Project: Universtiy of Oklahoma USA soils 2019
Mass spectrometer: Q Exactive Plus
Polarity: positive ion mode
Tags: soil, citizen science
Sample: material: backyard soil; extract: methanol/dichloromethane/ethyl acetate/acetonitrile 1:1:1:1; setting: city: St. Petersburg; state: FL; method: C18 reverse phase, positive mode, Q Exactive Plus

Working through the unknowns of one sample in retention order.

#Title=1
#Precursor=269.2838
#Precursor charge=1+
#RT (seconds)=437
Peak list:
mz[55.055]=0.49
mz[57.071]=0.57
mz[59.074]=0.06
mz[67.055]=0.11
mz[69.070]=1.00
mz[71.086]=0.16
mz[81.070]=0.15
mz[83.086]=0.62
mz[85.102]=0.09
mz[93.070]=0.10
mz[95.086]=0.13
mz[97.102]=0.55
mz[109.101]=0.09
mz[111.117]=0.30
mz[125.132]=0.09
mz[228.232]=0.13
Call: A weak lead: FOH 18:1, C18H36O, [M+H]+.
Assigned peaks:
  125.132 C9H17+
  111.117 C8H15+
  109.101 C8H13+
  97.102 C7H13+
  95.086 C7H11+
  85.102 C6H13+
  83.086 C6H11+
  81.070 C6H9+
  71.086 C5H11+
  69.070 C5H9+
  67.055 C5H7+
  57.071 C4H9+
  55.055 C4H7+

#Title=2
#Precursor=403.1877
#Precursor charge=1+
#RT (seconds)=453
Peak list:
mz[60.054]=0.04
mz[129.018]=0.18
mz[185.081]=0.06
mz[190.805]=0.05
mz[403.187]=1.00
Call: Ion formula probably C24H28NaO4+.
Assigned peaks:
  403.187 precursor
  185.081 C9H13O4+
  129.018 C5H5O4+

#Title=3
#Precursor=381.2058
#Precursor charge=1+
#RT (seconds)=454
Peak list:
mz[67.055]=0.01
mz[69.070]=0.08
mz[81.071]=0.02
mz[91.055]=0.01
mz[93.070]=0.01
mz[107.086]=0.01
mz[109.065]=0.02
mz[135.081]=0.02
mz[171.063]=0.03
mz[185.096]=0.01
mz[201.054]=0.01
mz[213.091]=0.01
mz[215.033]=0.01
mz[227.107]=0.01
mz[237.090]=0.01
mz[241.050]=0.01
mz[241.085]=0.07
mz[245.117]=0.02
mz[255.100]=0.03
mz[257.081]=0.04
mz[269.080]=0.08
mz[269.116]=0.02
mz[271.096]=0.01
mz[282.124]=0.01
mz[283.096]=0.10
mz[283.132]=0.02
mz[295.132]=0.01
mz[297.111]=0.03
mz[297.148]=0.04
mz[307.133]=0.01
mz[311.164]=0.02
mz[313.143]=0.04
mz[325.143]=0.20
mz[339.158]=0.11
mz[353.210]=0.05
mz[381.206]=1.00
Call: Tentatively Clausarin, C=CC(C)(C)c1cc2c(O)c3c(c(C(C)(C)C=C)c2oc1=O)OC(C)(C)C=C3 or a related isomer (C24H28O4, [M+H]+). Class: Coumarins and derivatives.
Chance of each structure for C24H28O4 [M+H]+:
  Clausarin, C=CC(C)(C)c1cc2c(O)c3c(c(C(C)(C)C=C)c2oc1=O)OC(C)(C)C=C3 (23%)
  none of these (77%)
Assigned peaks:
  381.206 precursor
  353.210 C23H29O3+ (loss of CO)
  325.143 C20H21O4+ (loss of C4H8)
  313.143 C19H21O4+ (loss of C5H8)
  311.164 C20H23O3+ (loss of C4H6O)
  307.133 C20H19O3+ (loss of C4H10O)
  297.148 C19H21O3+ (loss of C5H8O)
  283.096 C17H15O4+ (loss of C7H14)
  271.096 C16H15O4+
  269.080 C16H13O4+
  257.081 C15H13O4+
  245.117 C15H17O3+
  241.050 C14H9O4+
  227.107 C15H15O2+
  213.091 C14H13O2+
  135.081 C9H11O+
  109.065 C7H9O+
  107.086 C8H11+
  93.070 C7H9+
  91.055 C7H7+
  81.071 C6H9+
  69.070 C5H9+
  67.055 C5H7+
